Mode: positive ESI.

{"spectrum": "F1", "precursorMz": 453.3381, "mz": [210.1489,326.2440,129.1013,453.3434,213.1597,185.1644,100.1107,114.0894,340.2578,257.1998,211.1516,327.2445,128.1068,142.0861,249.0908,378.2807,116.0693,156.1012,115.0540,130.0651,221.0978,193.0992], "intensity": [100,64,44,31,27,23,19,15,10,10,10,10,9,9,7,7,7,7,6,6,6,6], "ion": ["C12H20NO2+","","","C24H45N4O4+ (precursor)","C11H21N2O2+","C10H21N2O+","C6H14N+","","","","","","C7H14NO+","C7H12NO2+","C17H13O2+","","C5H10NO2+","C8H14NO2+","C9H7+","C9H8N+","","C15H13+"]}
Annotation: Best ion formula, uncertain: C24H45N4O4+. Estimated probability 0.55. Observed at 7.7 min.

{"spectrum": "F2", "precursorMz": 796.4132, "mz": [796.4177,683.3360,413.1821,512.2505,684.3392,570.2529,639.3108,159.0918,414.1849,637.3313,752.3934,530.2601,513.2532,665.3248,431.1929,130.0640,768.3581,524.2476,571.2557,312.1346,724.3323,296.1238], "intensity": [100,14,6,4,4,4,2,2,2,2,2,2,2,2,2,2,1,1,1,1,1,1], "ion": ["C38H59N7NaO10+ (precursor)","","","","","","","C10H11N2+","","","","","","","","C9H8N+","","","","","",""]}
Annotation: Ion C38H59N7NaO10+, likely [M+Na]+ of C38H59N7O10; structure open. This ion alone may not settle the call. Estimated probability 0.75. Observed at 7.4 min.

{"spectrum": "F3", "precursorMz": 802.5725, "mz": [326.2441,439.3280,213.1600,327.2469,196.1333,552.4125,440.3312,185.1654,553.4150,665.4957,142.0860,227.1745,798.4242,197.1379,328.2519,340.2600], "intensity": [100,42,19,18,17,16,12,7,6,6,4,3,2,2,2,2], "ion": ["","","C11H21N2O2+","","C11H18NO2+","","","C10H21N2O+","","","","","","","",""]}
Annotation: Best ion formula, uncertain: C43H76N7O7+. Estimated probability 0.70. Observed at 7.6 min.

{"spectrum": "F4", "precursorMz": 340.2554, "mz": [100.1108,185.1646,129.1015,199.1797,100.0746,101.1145,213.1590,114.0910,128.1068,134.9552,95.0843,257.1983,115.0541,227.1746,203.0854,96.0793,105.0318,142.0878], "intensity": [100,20,15,9,7,6,5,5,4,4,3,3,2,2,2,2,2,2], "ion": ["C6H14N+","C10H21N2O+","","C11H23N2O+","C5H10NO+","","C11H21N2O2+","C6H12NO+","C7H14NO+","","","","","","","","",""]}
Annotation: Best ion formula, uncertain: C18H34N3O3+. Possibly formed in the source. Estimated probability 0.88. Observed at 7.6 min.

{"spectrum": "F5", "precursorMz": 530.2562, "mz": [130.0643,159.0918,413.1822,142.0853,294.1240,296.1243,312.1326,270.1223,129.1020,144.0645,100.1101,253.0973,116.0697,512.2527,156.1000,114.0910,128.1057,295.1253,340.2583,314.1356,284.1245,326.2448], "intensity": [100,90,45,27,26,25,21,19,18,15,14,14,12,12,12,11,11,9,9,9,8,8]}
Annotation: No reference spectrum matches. Formula: undetermined. Low-mass fragments fit 116.0697 C5H10NO2+, 100.1101 C6H14N+. Observed at 7.4 min.

{"spectrum": "F6", "precursorMz": 659.4790, "mz": [312.2280,425.3119,313.2311,199.1440,171.1492,196.1328,426.3148,538.3953,142.0855,227.1753,539.3987,114.0902,213.1597], "intensity": [100,45,17,13,12,11,10,10,8,4,3,3,2], "ion": ["","","","C10H19N2O2+","C9H19N2O+","C11H18NO2+","","","C7H12NO2+","","","",""]}
Annotation: Tentatively Rhabdopeptide L, CNC(C(=O)NC(C(=O)NC(C(=O)N(C)C(C(=O)N(C)C(C(=O)NCCc1ccccc1)C(C)C)C(C)C)C(C)C)C(C)C)C(C)C or a related isomer (C36H62N6O5, [M+H]+). Likely class: Carboxylic acids and derivatives. Estimated probability 0.52. Observed at 7.8 min.
Possible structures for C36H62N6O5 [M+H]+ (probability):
CC(C)C(N)C(=O)NC(C(=O)N(C)C(C(=O)N(C)C(C(=O)N(C)C(C(=O)NCCc1ccccc1)C(C)C)C(C)C)C(C)C)C(C)C (in silico): 8%
Rhabdopeptide L, CNC(C(=O)NC(C(=O)NC(C(=O)N(C)C(C(=O)N(C)C(C(=O)NCCc1ccccc1)C(C)C)C(C)C)C(C)C)C(C)C)C(C)C: 5%
none of these: 87%

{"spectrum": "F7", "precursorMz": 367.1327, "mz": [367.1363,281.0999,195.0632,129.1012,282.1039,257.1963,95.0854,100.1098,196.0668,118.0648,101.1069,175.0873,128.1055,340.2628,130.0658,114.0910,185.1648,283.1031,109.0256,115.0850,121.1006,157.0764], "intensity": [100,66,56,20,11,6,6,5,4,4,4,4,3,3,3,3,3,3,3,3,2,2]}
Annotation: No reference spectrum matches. Tentative formulas, best first: C14H19N6O6+, score 0.10. Low-mass fragments fit 101.1069 C5H13N2+, 100.1098 C6H14N+. Observed at 7.5 min.

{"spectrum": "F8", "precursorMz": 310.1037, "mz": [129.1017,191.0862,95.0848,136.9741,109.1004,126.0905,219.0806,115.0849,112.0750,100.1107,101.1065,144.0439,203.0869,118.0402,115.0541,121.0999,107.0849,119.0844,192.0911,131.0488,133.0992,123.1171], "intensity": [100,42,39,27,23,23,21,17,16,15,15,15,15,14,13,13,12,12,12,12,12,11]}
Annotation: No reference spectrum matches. Formula: undetermined. Low-mass fragments fit 123.1171 C9H15+, 115.0849 C5H11N2O+, 101.1065 C5H13N2+, 100.1107 C6H14N+. Observed at 7.4 min.

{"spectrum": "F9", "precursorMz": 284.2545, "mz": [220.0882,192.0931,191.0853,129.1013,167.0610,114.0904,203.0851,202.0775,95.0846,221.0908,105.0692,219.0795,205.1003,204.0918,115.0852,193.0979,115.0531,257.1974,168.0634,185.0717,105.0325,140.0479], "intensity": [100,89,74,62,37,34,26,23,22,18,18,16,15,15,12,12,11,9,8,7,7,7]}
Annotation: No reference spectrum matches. Formula: undetermined. Observed at 7.4 min.

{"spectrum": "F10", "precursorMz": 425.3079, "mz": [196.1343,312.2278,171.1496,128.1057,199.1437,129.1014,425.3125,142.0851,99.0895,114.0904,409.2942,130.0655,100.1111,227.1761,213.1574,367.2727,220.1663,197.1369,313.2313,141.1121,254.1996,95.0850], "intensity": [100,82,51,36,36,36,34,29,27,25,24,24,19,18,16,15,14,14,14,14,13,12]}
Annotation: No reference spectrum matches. Formula: undetermined. Low-mass fragments fit 100.1111 C6H14N+, 99.0895 C5H11N2+. Observed at 7.8 min.

{"spectrum": "F11", "precursorMz": 726.4846, "mz": [326.2434,439.3282,552.4114,327.2470,196.1330,213.1595,440.3315,185.1642,142.0859,553.4144,227.1749,197.1360,116.0696,114.0903,328.2486], "intensity": [100,36,24,21,20,18,11,7,7,6,5,3,2,2,2], "ion": ["","","","","C11H18NO2+","C11H21N2O2+","","C10H21N2O+","C7H12NO2+","","C12H23N2O2+","","","",""]}
Annotation: Ion C39H64N7O6+, likely [M+H]+ of C39H63N7O6; structure open. Estimated probability 0.81. Observed at 7.4 min.
Possible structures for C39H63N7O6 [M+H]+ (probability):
CNC(C(=O)NC(C(=O)N(C)C(C(=O)N(C)C(C(=O)N(C)C(C(=O)NCC(=O)c1c[nH]c2ccccc12)C(C)C)C(C)C)C(C)C)C(C)C)C(C)C (in silico): 15%
CC(C)C(N)C(=O)N(C)C(C(=O)N(C)C(C(=O)N(C)C(C(=O)N(C)C(C(=O)NCC(=O)c1c[nH]c2ccccc12)C(C)C)C(C)C)C(C)C)C(C)C (in silico): 3%
none of these: 82%

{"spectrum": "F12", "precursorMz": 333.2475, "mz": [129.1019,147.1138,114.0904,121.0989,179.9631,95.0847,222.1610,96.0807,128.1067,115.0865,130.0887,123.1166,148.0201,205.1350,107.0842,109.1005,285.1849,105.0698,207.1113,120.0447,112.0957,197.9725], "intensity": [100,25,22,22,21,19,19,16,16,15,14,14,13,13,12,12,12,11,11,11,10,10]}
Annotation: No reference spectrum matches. Tentative formulas, best first: C15H33N4O4+, score 0.09. Low-mass fragments fit 123.1166 C9H15+, 115.0865 C5H11N2O+. Observed at 7.4 min.

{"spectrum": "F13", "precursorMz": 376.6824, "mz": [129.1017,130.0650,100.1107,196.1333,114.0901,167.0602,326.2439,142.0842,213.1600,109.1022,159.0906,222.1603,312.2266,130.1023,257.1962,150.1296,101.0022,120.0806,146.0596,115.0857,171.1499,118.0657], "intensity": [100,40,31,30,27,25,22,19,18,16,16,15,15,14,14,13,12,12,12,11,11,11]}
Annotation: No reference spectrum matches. Formula: undetermined. Low-mass fragments fit 115.0857 C5H11N2O+, 109.1022 C8H13+, 100.1107 C6H14N+. Observed at 7.8 min.

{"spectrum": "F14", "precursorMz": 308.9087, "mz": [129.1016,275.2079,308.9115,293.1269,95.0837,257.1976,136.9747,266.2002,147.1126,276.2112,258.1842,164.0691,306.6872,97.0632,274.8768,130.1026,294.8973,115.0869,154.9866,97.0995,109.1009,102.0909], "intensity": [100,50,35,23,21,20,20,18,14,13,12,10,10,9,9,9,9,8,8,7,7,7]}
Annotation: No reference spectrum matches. Formula: undetermined. Low-mass fragments fit 97.0995 C7H13+. Observed at 7.6 min.

{"spectrum": "F15", "precursorMz": 774.4318, "mz": [413.1817,512.2498,159.0916,431.1923,130.0644,414.1849,296.1241,530.2603,312.1342,513.2529,270.1234,330.1449,144.0650,253.0971,284.1246,432.1955,643.3437,531.2636,187.0864,245.1858,260.1393,387.1664], "intensity": [100,66,38,30,29,23,23,21,21,19,17,11,10,8,7,7,6,6,6,6,5,5], "ion": ["","","C10H11N2+","","C9H8N+","","","C26H36N5O7+","","","","","C6H10NO3+","","","","","","C11H11N2O+","","",""]}
Annotation: Ion C38H60N7O10+, likely [M+H]+ of C38H59N7O10; structure open. Estimated probability 0.80. Observed at 7.4 min.

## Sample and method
Sample origin: Photorhabdus or Xenorhabdus
MS platform: impact
Preparation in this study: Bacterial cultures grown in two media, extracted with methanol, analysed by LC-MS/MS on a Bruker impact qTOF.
Extract: methanol
Material: bacterial culture extract
Method: Bruker impact qTOF LC-MS/MS
Data set: PhotoXeno Thai screen
Repository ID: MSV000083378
